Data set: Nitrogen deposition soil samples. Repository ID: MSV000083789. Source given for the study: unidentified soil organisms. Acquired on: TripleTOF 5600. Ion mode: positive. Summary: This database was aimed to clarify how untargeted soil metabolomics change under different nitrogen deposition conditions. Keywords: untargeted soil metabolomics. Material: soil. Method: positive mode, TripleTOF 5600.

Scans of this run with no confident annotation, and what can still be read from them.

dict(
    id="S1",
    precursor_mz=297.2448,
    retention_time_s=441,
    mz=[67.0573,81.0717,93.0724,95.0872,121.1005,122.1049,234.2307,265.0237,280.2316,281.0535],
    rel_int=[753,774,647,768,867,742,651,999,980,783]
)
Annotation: Best ion formula, uncertain: C18H33O3+. Much of the strong signal is not assigned to this ion.

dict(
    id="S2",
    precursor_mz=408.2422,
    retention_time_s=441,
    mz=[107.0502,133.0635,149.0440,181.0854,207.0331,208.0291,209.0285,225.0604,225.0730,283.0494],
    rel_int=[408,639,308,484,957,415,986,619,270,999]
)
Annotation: Small ions: 107.0502 C7H7O+. No formula scored well. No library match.

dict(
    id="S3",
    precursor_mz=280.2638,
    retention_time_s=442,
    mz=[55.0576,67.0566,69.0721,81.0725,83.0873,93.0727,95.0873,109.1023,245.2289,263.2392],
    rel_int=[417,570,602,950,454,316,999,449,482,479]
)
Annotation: The ion is C18H34NO+. A better scan would help confirm this. Much of the strong signal is not assigned to this ion.

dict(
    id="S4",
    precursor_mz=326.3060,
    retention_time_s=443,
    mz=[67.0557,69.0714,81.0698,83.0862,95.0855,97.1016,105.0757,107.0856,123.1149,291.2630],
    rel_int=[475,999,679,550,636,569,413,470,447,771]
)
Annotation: The ion is C20H40NO2+.
Fragment ions: m/z 67.0557 C5H7+; m/z 81.0698 C6H9+; m/z 83.0862 C6H11+; m/z 95.0855 C7H11+; m/z 97.1016 C7H13+; m/z 107.0856 C8H11+

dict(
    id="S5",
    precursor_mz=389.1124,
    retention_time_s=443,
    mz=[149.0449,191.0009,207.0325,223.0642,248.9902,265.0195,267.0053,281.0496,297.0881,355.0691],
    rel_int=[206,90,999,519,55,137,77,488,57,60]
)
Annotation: Reads as siloxane background ion.

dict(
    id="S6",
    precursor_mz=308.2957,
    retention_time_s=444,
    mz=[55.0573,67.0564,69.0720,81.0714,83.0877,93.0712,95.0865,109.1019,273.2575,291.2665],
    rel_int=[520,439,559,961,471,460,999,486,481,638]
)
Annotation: C20H38NO+; most likely C20H37NO as [M+H]+. No structure assigned.
Fragment ions: m/z 93.0712 C7H9+; m/z 95.0865 C7H11+; m/z 109.1019 C8H13+; m/z 273.2575 C20H33+ (H2O + NH3 lost)

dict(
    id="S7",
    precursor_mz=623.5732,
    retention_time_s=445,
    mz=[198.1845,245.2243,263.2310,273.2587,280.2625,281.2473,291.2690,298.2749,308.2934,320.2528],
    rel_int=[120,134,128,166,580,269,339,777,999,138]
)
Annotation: Formula candidates: C38H75N2O4+ (79% of fragment height). Assuming C38H75N2O4+: main product ions: 308.2934 C20H38NO+, 298.2749 C18H36NO2+, 291.2690 C20H35O+, 281.2473 C18H33O2+, 280.2625 C18H34NO+, 273.2587 C20H33+, 245.2243 C13H29N2O2+, 198.1845 C12H24NO+. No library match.

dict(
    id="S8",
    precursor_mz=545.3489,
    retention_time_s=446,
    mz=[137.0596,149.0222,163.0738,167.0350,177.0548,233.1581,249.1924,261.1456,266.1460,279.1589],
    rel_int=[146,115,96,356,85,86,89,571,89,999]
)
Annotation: Best ion formula, uncertain: C32H49O7+. This ion alone may not settle the call.
Fragment ions: m/z 137.0596 C8H9O2+; m/z 167.0350 C8H7O4+; m/z 177.0548 C10H9O3+; m/z 279.1589 C16H23O4+

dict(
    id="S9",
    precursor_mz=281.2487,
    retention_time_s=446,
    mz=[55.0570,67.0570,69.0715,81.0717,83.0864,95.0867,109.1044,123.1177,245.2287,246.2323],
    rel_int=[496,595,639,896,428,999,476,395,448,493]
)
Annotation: The ion is C18H33O2+. A better scan would help confirm this. Much of the strong signal is not assigned to this ion.

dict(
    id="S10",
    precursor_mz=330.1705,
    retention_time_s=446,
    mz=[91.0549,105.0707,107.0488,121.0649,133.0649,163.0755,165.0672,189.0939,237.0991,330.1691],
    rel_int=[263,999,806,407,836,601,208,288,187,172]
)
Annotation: [M+NH4]+ of C19H20O4; a weak lead is c1cc(OCC2CO2)ccc1Cc1ccc(OCC2CO2)cc1 or something close to it. Class: Benzene and substituted derivatives.
Possible structures for C19H20O4 [M+NH4]+ (probability): 0.30 c1cc(OCC2CO2)ccc1Cc1ccc(OCC2CO2)cc1; 0.12 c1ccc(OCC2CO2)c(Cc2ccccc2OCC2CO2)c1; 0.07 c1ccc(OCC2CO2)c(Cc2ccc(OCC3CO3)cc2)c1; 0.51 something else
Fragment ions: m/z 91.0549 C7H7+; m/z 105.0707 C8H9+; m/z 107.0488 C7H7O+; m/z 121.0649 C8H9O+; m/z 133.0649 C9H9O+; m/z 163.0755 C10H11O2+; m/z 237.0991 C12H15NO4+•; m/z 330.1691 precursor

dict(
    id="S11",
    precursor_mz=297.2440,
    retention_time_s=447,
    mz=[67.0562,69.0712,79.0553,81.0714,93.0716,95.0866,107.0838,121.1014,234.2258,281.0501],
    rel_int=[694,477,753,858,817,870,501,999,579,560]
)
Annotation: The ion is C18H33O3+. Much of the strong signal is not assigned to this ion.

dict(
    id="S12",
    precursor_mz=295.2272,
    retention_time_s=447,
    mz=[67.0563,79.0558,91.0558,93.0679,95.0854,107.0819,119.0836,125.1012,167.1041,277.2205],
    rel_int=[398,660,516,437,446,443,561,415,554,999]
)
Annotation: The ion is C18H31O3+. Much of the strong signal is not assigned to this ion.

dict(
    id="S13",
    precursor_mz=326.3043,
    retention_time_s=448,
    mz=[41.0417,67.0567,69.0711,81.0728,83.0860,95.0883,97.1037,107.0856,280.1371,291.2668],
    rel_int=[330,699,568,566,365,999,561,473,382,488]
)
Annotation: The ion is C20H40NO2+. A better scan would help confirm this. Much of the strong signal is not assigned to this ion.

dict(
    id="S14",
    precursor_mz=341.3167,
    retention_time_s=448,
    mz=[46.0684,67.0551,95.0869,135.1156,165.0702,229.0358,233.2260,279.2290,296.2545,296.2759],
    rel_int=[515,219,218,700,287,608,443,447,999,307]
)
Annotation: C20H41N2O2+; most likely C20H40N2O2 as [M+H]+. No structure assigned. Much of the strong signal is not assigned to this ion.

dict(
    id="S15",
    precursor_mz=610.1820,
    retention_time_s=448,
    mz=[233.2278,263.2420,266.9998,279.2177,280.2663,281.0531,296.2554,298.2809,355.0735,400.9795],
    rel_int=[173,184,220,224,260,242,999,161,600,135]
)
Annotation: No formula scored well. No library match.

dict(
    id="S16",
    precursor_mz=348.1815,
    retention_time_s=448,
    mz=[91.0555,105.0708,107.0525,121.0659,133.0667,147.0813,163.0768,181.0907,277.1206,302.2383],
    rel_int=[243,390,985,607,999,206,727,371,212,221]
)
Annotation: Best ion formula, uncertain: C19H26NO5+. A better scan would help confirm this.

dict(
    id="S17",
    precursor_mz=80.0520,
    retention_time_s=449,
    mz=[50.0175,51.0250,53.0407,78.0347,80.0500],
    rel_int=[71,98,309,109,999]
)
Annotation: The ion is C5H6N+.

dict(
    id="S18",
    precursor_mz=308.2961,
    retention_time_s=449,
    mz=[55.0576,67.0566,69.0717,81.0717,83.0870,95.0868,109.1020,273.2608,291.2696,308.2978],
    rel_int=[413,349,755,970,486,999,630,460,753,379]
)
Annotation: C20H38NO+; most likely C20H37NO as [M+H]+. No structure assigned.
Fragment ions: m/z 83.0870 C6H11+; m/z 95.0868 C7H11+; m/z 109.1020 C8H13+; m/z 291.2696 C20H35O+ (NH3 lost); m/z 308.2978 precursor

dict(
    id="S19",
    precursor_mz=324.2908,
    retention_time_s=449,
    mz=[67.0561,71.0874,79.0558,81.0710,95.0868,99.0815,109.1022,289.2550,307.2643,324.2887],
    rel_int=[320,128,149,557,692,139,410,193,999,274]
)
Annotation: C20H38NO2+; most likely C20H34O2 as [M+NH4]+. No structure assigned.
Fragment ions: m/z 81.0710 C6H9+; m/z 95.0868 C7H11+; m/z 99.0815 C6H11O+; m/z 109.1022 C8H13+; m/z 289.2550 C20H33O+ (H2O + NH3 lost); m/z 307.2643 C20H35O2+ (NH3 lost); m/z 324.2887 precursor

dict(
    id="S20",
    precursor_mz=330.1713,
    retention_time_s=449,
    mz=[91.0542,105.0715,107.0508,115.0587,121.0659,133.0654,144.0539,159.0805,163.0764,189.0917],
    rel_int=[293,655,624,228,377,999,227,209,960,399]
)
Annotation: [M+NH4]+ of C19H20O4; a weak lead is c1cc(OCC2CO2)ccc1Cc1ccc(OCC2CO2)cc1 or something close to it. Class: Benzene and substituted derivatives.
Possible structures for C19H20O4 [M+NH4]+ (probability): 0.30 c1cc(OCC2CO2)ccc1Cc1ccc(OCC2CO2)cc1; 0.12 c1ccc(OCC2CO2)c(Cc2ccccc2OCC2CO2)c1; 0.07 c1ccc(OCC2CO2)c(Cc2ccc(OCC3CO3)cc2)c1; 0.51 something else
Fragment ions: m/z 91.0542 C7H7+; m/z 121.0659 C8H9O+; m/z 133.0654 C9H9O+; m/z 159.0805 C11H11O+; m/z 163.0764 C10H11O2+; m/z 189.0917 C12H13O2+

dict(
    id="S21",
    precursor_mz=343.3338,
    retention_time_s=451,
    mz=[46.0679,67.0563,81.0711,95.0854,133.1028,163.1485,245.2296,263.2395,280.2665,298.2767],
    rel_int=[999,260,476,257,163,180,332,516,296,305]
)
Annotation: Losses from the precursor: C2H7N to 298.2767. Small ions: 163.1485 C12H19+, 133.1028 C10H13+, 95.0854 C7H11+, 81.0711 C6H9+. No formula scored well. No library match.

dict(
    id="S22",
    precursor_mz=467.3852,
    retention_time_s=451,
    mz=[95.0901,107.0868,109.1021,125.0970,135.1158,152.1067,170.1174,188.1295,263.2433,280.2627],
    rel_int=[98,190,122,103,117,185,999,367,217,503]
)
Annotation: Best ion formula, uncertain: C27H51N2O4+.
Fragment ions: m/z 107.0868 C8H11+; m/z 109.1021 C8H13+; m/z 125.0970 C8H13O+; m/z 152.1067 C9H14NO+; m/z 170.1174 C9H16NO2+; m/z 188.1295 C9H18NO3+; m/z 280.2627 C18H34NO+

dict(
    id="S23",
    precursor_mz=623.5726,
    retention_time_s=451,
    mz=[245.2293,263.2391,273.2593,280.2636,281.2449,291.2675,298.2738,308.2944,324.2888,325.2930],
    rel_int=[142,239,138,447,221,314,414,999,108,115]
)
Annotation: No formula scored well. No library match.

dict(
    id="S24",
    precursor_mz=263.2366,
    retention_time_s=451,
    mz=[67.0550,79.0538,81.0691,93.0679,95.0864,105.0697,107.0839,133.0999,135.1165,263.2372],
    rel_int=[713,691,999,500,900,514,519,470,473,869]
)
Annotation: C18H31O+; most likely C18H30O as [M+H]+. No structure assigned. Class: Fatty Acyls.
Fragment ions: m/z 67.0550 C5H7+; m/z 79.0538 C6H7+; m/z 81.0691 C6H9+; m/z 95.0864 C7H11+; m/z 105.0697 C8H9+; m/z 135.1165 C10H15+; m/z 263.2372 precursor

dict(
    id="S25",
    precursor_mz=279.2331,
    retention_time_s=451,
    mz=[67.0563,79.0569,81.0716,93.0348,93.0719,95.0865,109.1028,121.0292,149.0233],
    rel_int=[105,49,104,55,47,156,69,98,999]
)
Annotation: Best ion formula, uncertain: C18H31O2+. A better scan would help confirm this. Much of the strong signal is not assigned to this ion.

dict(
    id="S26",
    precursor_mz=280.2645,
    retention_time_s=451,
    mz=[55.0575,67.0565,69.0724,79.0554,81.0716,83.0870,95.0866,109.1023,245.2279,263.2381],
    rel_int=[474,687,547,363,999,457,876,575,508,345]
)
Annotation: The ion is C18H34NO+. Class: Fatty Acyls.
Fragment ions: m/z 79.0554 C6H7+; m/z 83.0870 C6H11+; m/z 95.0866 C7H11+; m/z 109.1023 C8H13+; m/z 245.2279 C18H29+ (H2O + NH3 lost); m/z 263.2381 C18H31O+ (NH3 lost)

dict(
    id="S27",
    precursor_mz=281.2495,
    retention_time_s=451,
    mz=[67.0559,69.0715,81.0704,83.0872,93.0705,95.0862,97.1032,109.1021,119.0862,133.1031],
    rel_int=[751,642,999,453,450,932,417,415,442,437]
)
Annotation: The ion is C18H33O2+. A better scan would help confirm this. Much of the strong signal is not assigned to this ion.

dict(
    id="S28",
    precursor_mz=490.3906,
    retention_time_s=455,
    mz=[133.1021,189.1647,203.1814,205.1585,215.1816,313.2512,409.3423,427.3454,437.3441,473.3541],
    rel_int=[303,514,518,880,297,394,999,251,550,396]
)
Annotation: The ion is C30H52NO4+. Class: Prenol lipids.
Fragment ions: m/z 133.1021 C10H13+; m/z 189.1647 C14H21+; m/z 203.1814 C15H23+; m/z 205.1585 C14H21O+; m/z 215.1816 C16H23+; m/z 313.2512 C22H33O+; m/z 427.3454 C28H45NO2+•; m/z 437.3441 C30H45O2+ (2 H2O + NH3 lost)

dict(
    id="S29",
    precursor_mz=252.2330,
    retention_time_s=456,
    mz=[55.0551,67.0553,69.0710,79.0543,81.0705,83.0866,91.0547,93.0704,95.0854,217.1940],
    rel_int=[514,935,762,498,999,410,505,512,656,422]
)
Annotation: A weak lead: FA 16:2 amide, C16H29NO, [M+H]+.
Fragment ions: m/z 55.0551 C4H7+; m/z 67.0553 C5H7+; m/z 69.0710 C5H9+; m/z 79.0543 C6H7+; m/z 81.0705 C6H9+; m/z 83.0866 C6H11+; m/z 91.0547 C7H7+; m/z 93.0704 C7H9+; m/z 95.0854 C7H11+; m/z 217.1940 C16H25+ (H2O + NH3 lost)

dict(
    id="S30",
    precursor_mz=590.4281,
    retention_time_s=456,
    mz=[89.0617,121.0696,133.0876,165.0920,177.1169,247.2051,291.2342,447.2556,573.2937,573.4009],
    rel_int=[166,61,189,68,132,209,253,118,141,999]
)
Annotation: Losses from the precursor: NH3 to 573.4009. No formula scored well. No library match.
